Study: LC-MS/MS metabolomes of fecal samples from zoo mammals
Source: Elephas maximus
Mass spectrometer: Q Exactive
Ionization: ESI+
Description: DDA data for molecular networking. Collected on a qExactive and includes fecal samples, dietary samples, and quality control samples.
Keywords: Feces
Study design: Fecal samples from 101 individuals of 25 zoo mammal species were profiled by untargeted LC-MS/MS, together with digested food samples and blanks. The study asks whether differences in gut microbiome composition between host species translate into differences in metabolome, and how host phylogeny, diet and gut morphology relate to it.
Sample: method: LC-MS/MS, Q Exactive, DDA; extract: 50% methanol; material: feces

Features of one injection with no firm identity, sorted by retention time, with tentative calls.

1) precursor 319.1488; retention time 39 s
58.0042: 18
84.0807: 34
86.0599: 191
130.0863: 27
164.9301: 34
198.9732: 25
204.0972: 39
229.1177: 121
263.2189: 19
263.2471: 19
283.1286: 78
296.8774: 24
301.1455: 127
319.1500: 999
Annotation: Ion formula probably C13H23N2O7+. This ion alone may not settle the call. Estimated probability 0.80.
Peak assignments: 319.1500 precursor; 283.1286 C13H19N2O5+; 229.1177 C10H17N2O4+; 130.0863 C6H12NO2+; 86.0599 C4H8NO+; 84.0807 C5H10N+

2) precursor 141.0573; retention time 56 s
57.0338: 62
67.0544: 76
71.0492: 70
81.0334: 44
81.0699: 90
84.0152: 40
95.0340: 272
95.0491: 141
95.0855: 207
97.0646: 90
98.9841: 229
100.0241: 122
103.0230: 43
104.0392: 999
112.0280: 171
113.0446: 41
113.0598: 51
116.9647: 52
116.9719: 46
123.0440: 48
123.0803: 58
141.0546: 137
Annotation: No confident match or formula.

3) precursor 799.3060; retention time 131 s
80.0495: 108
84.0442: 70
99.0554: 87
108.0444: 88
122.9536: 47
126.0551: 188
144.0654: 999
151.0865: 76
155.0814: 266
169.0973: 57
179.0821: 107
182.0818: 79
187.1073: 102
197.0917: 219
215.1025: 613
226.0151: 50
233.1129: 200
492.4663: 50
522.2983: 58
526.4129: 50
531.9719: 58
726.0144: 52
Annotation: Small ions: 169.0973 C8H13N2O2+, 155.0814 C7H11N2O2+, 151.0865 C8H11N2O+, 144.0654 C6H10NO3+, 126.0551 C6H8NO2+, 108.0444 C6H6NO+, 99.0554 C4H7N2O+, 84.0442 C4H6NO+, 80.0495 C5H6N+.

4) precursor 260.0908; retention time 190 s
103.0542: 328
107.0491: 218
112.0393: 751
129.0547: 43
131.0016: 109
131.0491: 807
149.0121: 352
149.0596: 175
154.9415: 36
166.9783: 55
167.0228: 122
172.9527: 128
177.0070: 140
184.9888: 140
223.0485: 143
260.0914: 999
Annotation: Ion formula C14H14NO4+; adduct and structure open. This scan alone may not settle the call. Estimated probability 0.97.
Peak assignments: 260.0914 precursor; 149.0596 C9H9O2+; 131.0491 C9H7O+; 129.0547 C6H9O3+; 112.0393 C5H6NO2+; 107.0491 C7H7O+; 103.0542 C8H7+

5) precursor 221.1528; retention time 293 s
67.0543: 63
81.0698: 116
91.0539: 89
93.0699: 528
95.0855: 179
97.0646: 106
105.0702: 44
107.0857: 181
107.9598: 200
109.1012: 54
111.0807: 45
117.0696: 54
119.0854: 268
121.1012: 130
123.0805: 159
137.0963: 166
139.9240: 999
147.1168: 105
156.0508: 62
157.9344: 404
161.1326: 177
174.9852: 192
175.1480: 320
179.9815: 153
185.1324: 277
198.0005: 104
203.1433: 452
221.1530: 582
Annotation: Ion formula C14H21O2+; adduct and structure open. Estimated probability 1.00.
Peak assignments: 221.1530 precursor; 203.1433 C14H19O+; 185.1324 C14H17+; 175.1480 C13H19+; 161.1326 C12H17+; 147.1168 C11H15+; 137.0963 C9H13O+; 123.0805 C8H11O+; 121.1012 C9H13+; 119.0854 C9H11+; 117.0696 C9H9+; 111.0807 C7H11O+; 109.1012 C8H13+; 107.0857 C8H11+; 105.0702 C8H9+; 97.0646 C6H9O+; 95.0855 C7H11+; 93.0699 C7H9+; 91.0539 C7H7+; 81.0698 C6H9+; 67.0543 C5H7+

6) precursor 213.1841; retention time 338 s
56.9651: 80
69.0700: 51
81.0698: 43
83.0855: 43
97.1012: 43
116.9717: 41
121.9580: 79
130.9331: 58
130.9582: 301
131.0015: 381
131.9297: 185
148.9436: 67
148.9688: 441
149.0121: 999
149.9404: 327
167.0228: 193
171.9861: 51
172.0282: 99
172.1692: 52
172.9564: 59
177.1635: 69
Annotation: Ion formula C13H25O2+; adduct and structure open. This scan alone may not settle the call. Some main peaks are unassigned, so the spectrum may be mixed.

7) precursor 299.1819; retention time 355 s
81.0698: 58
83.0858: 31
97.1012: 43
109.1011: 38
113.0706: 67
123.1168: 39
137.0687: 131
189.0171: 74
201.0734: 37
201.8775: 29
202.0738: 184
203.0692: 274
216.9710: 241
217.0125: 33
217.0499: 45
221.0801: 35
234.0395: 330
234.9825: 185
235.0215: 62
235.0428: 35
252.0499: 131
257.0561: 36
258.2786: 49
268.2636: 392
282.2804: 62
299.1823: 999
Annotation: Small ions: 123.1168 C9H15+, 109.1011 C8H13+, 97.1012 C7H13+, 83.0858 C6H11+, 81.0698 C6H9+.

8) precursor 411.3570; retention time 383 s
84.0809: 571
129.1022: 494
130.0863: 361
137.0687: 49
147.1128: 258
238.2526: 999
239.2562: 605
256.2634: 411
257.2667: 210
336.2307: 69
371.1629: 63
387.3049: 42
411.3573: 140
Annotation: Tentatively the lipid FA 18:1 amide of lysine (C24H46N2O3, [M+H]+). Estimated probability 0.51.
Peak assignments: 411.3573 precursor; 256.2634 C16H34NO+; 238.2526 C16H32N+; 147.1128 C6H15N2O2+; 130.0863 C6H12NO2+; 129.1022 C6H13N2O+; 84.0809 C5H10N+

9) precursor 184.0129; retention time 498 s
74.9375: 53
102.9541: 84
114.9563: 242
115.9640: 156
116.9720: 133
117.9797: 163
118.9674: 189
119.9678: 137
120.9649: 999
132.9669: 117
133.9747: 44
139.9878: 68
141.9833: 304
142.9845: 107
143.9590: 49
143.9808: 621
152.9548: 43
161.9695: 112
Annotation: Likely inorganic or metal-containing ion. Estimated probability 0.80.

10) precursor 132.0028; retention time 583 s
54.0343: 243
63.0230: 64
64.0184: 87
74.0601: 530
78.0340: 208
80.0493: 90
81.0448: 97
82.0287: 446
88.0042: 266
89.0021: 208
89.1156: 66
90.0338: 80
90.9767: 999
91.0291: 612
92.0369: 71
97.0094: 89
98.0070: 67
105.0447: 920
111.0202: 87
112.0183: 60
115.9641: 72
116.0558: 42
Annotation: Unassigned.
